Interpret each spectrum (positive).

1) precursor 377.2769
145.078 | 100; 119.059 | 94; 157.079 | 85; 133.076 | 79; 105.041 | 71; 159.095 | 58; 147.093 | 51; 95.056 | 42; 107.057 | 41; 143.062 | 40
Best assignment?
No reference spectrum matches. No confident formula. Small ions: 133.076 C8H9N2+. RT = 368 s

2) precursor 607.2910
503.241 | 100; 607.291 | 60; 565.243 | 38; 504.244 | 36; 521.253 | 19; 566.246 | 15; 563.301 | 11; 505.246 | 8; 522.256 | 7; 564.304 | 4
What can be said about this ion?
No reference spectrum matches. No confident formula. Mass differences fit C3H6 to 565.243, CO2 to 563.301. RT = 380 s

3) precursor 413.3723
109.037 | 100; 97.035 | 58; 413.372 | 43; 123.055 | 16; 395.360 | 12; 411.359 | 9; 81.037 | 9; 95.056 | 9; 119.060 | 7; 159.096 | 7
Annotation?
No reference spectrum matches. No confident formula. Mass differences fit H2O to 395.360. Small ions: 123.055 C6H7N2O+. RT = 454 s

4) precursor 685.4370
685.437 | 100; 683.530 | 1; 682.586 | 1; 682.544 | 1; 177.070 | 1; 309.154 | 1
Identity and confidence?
The ion is C42H63NaO4P+. This ion alone may not settle the call. RT = 475 s

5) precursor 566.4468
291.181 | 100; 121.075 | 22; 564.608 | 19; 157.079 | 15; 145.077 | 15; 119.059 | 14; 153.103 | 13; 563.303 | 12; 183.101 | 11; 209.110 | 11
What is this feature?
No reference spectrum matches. No confident formula. RT = 511 s

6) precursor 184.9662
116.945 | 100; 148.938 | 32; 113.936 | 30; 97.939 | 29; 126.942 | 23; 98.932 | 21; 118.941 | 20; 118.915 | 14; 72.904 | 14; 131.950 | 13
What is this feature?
Reads as inorganic or metal-containing ion. RT = 595 s

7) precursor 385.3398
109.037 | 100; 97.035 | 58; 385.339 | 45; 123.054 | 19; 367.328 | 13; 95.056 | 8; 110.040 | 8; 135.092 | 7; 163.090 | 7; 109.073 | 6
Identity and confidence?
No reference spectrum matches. No confident formula. Mass differences fit H2O to 367.328. Small ions: 135.092 C8H11N2+. RT = 420 s

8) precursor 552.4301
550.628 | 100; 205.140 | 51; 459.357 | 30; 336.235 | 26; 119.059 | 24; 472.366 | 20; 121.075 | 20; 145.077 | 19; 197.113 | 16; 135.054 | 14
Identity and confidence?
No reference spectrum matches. No confident formula. RT = 500 s

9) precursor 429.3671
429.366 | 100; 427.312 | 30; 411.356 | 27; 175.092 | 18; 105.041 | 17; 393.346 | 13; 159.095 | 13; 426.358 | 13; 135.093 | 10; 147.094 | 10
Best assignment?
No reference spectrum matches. No confident formula. Mass differences fit H2O to 411.356, 2 H2O to 393.346. RT = 364 s

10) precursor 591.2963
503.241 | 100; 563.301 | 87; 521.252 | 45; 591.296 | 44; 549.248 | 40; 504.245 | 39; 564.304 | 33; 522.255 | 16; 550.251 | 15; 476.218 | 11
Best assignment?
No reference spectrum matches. No confident formula. Mass differences fit CO to 563.301, C3H6 to 549.248. RT = 381 s

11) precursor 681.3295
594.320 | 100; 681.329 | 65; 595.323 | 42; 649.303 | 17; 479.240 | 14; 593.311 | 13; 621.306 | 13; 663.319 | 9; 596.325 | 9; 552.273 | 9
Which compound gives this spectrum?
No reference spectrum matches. Candidate ion formulas, none certain: C39H45N4O7+ (85% of fragment height). Mass differences fit CH4O to 649.303, C2H4O2 to 621.306. RT = 361 s

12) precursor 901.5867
591.262 | 100; 623.287 | 53 C36H39N4O6+; 592.263 | 48; 901.587 | 40 precursor; 624.288 | 19; 563.263 | 17 C34H35N4O4+; 622.280 | 17 C36H38N4O6+•; 531.238 | 15 C33H31N4O3+; 869.558 | 14 C55H73N4O5+ (loss of CH4O); 559.234 | 12 C34H31N4O4+
Identity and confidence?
Likely formula C56H76N4O6 ([M+H]+, ion C56H77N4O6+). A better scan would help confirm this. RT = 510 s

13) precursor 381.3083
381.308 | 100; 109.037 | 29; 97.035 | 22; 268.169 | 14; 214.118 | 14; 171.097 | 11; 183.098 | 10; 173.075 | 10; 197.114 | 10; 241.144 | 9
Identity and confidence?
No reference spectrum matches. No confident formula. RT = 396 s

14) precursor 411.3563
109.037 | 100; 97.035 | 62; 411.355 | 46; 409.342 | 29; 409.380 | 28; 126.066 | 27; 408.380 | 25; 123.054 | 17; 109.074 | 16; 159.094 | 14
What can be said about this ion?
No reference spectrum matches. No confident formula. Small ions: 126.066 C5H8N3O+. RT = 422 s

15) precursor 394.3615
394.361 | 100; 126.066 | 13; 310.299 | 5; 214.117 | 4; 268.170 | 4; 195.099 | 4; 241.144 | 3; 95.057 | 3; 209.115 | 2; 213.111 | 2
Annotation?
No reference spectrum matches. No confident formula. Small ions: 126.066 C5H8N3O+. RT = 377 s

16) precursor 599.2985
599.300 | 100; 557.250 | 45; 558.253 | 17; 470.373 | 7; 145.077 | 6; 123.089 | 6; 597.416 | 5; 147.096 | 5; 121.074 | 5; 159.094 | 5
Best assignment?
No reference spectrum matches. No confident formula. Mass differences fit C3H6 to 557.250. RT = 388 s

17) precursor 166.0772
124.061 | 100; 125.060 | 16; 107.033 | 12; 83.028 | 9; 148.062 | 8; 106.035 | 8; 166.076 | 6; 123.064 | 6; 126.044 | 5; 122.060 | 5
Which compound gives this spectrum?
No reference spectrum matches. No confident formula. RT = 559 s

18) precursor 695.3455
608.336 | 100 C39H46NO5+ (loss of CHN3O2); 695.345 | 81 precursor; 609.338 | 40; 693.119 | 19; 649.304 | 18; 677.334 | 18 C40H45N4O6+ (loss of H2O); 493.258 | 13; 607.325 | 13; 635.321 | 11 C38H43N4O5+ (loss of C2H4O2); 566.284 | 9 C31H40N3O7+
Annotation?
Likely formula C40H46N4O7 ([M+H]+, ion C40H47N4O7+). A better scan would help confirm this. RT = 373 s

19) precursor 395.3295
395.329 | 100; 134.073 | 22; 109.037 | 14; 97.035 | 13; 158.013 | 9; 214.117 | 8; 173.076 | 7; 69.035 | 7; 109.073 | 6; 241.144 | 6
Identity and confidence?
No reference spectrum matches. No confident formula. RT = 414 s

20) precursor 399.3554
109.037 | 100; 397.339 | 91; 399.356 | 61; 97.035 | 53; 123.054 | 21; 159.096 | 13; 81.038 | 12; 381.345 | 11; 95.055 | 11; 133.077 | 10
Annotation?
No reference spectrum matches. No confident formula. Mass differences fit H2O to 381.345. RT = 433 s

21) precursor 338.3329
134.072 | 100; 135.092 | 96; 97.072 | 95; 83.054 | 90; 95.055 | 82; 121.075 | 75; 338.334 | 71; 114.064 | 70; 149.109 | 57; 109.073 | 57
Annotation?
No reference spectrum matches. No confident formula. Small ions: 135.092 C8H11N2+. RT = 354 s

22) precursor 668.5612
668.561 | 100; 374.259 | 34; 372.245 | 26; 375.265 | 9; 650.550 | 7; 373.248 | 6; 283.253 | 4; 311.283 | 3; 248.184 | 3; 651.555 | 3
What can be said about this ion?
Ion formula probably C43H74NO4+. A better scan would help confirm this. RT = 548 s

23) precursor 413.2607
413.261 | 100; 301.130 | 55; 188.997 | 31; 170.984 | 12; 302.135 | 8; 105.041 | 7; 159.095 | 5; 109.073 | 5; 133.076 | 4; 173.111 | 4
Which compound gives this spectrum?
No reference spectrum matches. No confident formula. Small ions: 133.076 C8H9N2+. RT = 356 s

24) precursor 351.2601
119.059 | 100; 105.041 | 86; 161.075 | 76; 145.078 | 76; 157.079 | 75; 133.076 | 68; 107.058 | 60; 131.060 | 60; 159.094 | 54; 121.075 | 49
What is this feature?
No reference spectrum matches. No confident formula. Small ions: 133.076 C8H9N2+. RT = 358 s

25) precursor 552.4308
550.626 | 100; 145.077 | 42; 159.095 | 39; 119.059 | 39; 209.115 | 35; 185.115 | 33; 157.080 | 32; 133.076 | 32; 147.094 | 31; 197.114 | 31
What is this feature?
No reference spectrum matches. No confident formula. Small ions: 133.076 C8H9N2+. RT = 453 s

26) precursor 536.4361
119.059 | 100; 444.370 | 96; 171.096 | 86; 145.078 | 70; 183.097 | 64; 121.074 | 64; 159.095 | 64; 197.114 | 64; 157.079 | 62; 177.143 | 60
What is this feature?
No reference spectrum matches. No confident formula. RT = 393 s

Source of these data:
Source: Moorena bouillonii
Acquired on: impact HD
Study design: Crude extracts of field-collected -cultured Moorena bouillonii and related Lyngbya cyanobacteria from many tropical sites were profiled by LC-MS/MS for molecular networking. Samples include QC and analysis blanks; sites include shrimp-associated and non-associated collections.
Run details: material: cyanobacterial biomass; shrimp association: shrimp; setting: Saipan; extract: dichloromethane-methanol (2:1); latitude and longitude as deposited: 15.16 N, 145.70 E
Project: Moorena bouillonii extracts
